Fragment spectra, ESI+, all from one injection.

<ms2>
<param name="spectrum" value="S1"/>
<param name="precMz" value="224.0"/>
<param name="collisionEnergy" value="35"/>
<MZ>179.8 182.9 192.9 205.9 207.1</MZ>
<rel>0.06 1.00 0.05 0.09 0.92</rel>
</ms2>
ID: Reads as inorganic or metal-containing ion. Eluted at 43.6 min.

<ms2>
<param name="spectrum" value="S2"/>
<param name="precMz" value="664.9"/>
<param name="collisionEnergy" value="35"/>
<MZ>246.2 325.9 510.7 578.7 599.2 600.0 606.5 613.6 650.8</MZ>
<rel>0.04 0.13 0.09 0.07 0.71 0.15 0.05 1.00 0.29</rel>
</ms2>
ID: Reads as inorganic or metal-containing ion. The spectrum may be mixed. Eluted at 45.0 min.

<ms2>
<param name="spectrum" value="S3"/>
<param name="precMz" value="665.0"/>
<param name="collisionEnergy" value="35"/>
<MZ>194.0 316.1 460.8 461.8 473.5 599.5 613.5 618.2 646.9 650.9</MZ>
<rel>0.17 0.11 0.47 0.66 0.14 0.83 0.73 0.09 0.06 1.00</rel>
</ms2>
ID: Reads as inorganic or metal-containing ion. The spectrum may be mixed. Eluted at 45.2 min.

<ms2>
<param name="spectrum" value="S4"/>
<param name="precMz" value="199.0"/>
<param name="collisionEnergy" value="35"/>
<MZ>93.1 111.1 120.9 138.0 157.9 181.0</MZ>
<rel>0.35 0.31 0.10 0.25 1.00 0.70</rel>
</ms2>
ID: Reads as inorganic or metal-containing ion. Eluted at 45.6 min.

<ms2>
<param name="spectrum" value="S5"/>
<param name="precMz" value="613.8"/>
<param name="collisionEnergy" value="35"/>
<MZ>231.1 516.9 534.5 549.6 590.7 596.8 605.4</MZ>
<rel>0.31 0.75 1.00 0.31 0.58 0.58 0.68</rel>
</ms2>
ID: Reads as inorganic or metal-containing ion. Eluted at 46.1 min.

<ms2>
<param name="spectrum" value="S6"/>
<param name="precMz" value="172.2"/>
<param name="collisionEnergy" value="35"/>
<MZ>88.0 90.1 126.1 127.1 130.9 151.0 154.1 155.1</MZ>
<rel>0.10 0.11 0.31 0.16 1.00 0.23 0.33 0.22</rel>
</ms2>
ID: Ion formula probably C10H22NO+. The spectrum may be mixed. Eluted at 46.2 min.

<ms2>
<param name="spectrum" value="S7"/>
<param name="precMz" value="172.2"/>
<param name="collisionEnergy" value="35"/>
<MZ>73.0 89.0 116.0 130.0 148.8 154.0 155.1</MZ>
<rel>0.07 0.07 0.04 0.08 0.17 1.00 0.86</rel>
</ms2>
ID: Ion formula probably C10H22NO+. Eluted at 47.4 min.

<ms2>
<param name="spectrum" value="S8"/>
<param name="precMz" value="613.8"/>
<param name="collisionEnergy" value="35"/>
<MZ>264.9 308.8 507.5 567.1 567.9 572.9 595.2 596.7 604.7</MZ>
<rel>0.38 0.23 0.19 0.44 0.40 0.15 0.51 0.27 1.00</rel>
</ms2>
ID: Reads as inorganic or metal-containing ion. The spectrum may be mixed. Eluted at 48.2 min.

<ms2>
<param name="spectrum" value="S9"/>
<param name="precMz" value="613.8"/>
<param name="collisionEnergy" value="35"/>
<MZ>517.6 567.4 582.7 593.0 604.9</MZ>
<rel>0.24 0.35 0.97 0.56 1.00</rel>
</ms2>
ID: Reads as inorganic or metal-containing ion. The spectrum may be mixed. Eluted at 48.3 min.

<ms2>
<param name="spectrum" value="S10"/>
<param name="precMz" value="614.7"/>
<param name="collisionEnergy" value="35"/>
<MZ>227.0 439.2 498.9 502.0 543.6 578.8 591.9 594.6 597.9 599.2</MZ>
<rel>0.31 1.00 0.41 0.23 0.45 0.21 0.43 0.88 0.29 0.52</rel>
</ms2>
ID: Reads as inorganic or metal-containing ion. Eluted at 50.1 min.

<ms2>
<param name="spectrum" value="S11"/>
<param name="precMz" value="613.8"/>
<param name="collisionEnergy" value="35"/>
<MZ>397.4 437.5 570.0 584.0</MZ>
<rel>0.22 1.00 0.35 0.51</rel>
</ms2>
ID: Reads as inorganic or metal-containing ion. The spectrum may be mixed. Eluted at 51.7 min.

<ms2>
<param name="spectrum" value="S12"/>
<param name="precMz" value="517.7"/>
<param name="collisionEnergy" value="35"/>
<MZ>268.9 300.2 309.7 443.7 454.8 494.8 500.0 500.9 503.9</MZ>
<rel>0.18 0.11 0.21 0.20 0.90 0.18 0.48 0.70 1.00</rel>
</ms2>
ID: Reads as inorganic or metal-containing ion. The spectrum may be mixed. Eluted at 51.7 min.

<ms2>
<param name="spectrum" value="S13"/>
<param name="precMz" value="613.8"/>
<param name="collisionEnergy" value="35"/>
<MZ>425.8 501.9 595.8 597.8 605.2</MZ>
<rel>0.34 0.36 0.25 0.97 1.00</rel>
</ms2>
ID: Reads as inorganic or metal-containing ion. Eluted at 52.2 min.

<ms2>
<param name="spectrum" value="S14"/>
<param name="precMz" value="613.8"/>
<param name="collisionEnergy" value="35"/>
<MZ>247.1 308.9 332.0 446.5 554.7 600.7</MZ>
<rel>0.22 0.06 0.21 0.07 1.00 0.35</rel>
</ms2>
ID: Reads as inorganic or metal-containing ion. The spectrum may be mixed. Eluted at 52.8 min.

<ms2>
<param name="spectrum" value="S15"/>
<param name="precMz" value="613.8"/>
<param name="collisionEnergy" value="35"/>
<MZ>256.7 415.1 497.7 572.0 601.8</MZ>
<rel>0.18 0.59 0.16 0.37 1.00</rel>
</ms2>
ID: Reads as inorganic or metal-containing ion. Eluted at 52.9 min.

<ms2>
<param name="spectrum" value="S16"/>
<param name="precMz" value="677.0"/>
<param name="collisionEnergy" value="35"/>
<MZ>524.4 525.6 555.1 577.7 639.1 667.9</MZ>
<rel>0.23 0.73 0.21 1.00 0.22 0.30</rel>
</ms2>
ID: Reads as inorganic or metal-containing ion. Eluted at 55.0 min.

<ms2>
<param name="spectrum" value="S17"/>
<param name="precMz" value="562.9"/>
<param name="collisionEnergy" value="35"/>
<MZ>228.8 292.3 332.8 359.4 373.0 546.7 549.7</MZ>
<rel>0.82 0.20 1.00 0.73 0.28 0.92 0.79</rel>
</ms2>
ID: Reads as inorganic or metal-containing ion. Eluted at 56.3 min.

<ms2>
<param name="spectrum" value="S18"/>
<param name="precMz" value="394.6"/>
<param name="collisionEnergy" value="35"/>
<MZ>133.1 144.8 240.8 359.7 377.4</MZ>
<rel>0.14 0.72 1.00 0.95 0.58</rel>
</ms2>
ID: Reads as inorganic or metal-containing ion. The spectrum may be mixed. Eluted at 57.3 min.

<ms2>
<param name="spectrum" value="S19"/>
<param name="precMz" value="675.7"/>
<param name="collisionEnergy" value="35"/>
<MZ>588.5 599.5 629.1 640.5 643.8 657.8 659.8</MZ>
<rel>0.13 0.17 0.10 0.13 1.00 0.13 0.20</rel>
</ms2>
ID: Reads as inorganic or metal-containing ion. Eluted at 58.2 min.

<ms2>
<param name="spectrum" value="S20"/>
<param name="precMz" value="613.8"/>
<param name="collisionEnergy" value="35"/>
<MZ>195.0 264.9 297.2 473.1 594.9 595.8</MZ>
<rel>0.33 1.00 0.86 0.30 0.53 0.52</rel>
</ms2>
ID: Reads as inorganic or metal-containing ion. The spectrum may be mixed. Eluted at 59.5 min.

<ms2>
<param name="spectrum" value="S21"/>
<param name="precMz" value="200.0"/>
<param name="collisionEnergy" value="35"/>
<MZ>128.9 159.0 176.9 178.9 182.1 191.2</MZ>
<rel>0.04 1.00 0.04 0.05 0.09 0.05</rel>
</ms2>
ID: Reads as inorganic or metal-containing ion. The spectrum may be mixed. Eluted at 60.3 min.

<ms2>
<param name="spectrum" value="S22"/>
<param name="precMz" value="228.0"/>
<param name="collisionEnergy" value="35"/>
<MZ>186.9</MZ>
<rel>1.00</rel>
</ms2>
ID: Reads as inorganic or metal-containing ion. Eluted at 60.9 min.

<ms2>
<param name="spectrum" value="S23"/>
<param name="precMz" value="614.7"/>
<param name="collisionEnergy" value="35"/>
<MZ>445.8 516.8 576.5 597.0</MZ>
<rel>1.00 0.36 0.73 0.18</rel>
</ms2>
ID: Reads as inorganic or metal-containing ion. Eluted at 62.3 min.

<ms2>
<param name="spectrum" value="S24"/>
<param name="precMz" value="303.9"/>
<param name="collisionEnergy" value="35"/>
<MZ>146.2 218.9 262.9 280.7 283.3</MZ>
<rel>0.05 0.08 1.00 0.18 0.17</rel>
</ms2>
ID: Reads as inorganic or metal-containing ion. Eluted at 62.5 min.

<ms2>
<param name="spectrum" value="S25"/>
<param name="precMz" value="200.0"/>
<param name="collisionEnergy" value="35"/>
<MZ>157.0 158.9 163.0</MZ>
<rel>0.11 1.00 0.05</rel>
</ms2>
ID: Reads as inorganic or metal-containing ion. The spectrum may be mixed. Eluted at 67.7 min.

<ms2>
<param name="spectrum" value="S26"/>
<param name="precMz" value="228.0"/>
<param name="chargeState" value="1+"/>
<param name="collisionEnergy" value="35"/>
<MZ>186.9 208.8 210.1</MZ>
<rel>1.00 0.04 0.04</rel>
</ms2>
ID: Reads as inorganic or metal-containing ion. Eluted at 68.6 min.

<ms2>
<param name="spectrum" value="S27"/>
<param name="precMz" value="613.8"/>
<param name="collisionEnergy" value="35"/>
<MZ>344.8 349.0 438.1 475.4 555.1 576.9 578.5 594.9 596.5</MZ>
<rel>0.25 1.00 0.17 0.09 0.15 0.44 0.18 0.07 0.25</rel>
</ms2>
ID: Reads as inorganic or metal-containing ion. The spectrum may be mixed. Eluted at 69.0 min.

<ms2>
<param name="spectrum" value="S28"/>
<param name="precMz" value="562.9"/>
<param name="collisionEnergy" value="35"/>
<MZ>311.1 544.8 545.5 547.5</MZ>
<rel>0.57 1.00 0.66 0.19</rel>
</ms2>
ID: Reads as inorganic or metal-containing ion. Eluted at 73.1 min.

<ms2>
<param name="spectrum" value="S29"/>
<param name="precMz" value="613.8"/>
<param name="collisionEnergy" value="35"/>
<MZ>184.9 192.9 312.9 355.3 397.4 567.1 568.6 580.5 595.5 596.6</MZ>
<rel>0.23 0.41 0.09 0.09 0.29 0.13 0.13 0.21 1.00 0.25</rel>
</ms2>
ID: Reads as inorganic or metal-containing ion. The spectrum may be mixed. Eluted at 82.8 min.

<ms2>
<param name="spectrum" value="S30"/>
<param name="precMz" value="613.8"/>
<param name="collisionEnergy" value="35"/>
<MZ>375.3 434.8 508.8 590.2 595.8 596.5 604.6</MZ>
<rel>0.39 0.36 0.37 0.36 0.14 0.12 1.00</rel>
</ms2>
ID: Reads as inorganic or metal-containing ion. Eluted at 83.0 min.

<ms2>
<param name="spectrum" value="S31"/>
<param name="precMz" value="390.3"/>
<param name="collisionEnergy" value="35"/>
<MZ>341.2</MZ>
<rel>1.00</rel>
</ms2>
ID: Ion formula probably C24H40NO3+. This scan alone may not settle the call. Eluted at 83.4 min.

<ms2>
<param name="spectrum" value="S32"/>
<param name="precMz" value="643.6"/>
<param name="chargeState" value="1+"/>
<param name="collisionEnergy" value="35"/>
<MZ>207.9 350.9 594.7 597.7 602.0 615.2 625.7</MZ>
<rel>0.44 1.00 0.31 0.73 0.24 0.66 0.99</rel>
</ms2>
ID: Reads as inorganic or metal-containing ion. Eluted at 94.2 min.

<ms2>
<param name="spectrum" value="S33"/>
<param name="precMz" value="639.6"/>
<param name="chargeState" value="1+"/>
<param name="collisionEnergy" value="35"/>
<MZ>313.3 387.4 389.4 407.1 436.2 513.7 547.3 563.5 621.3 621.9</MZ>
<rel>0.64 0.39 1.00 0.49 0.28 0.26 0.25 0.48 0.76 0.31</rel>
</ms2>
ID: Ion formula probably C39H75O6+. Eluted at 97.2 min.

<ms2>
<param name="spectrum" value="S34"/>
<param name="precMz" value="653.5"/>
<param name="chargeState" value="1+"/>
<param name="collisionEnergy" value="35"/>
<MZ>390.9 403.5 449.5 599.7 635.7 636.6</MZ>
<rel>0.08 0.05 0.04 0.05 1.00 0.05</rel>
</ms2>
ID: Reads as inorganic or metal-containing ion. Eluted at 97.4 min.

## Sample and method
Mass spectrometer: LTQ-FT (Thermo Fisher Scientific)
Run details: blank or medium control
Title: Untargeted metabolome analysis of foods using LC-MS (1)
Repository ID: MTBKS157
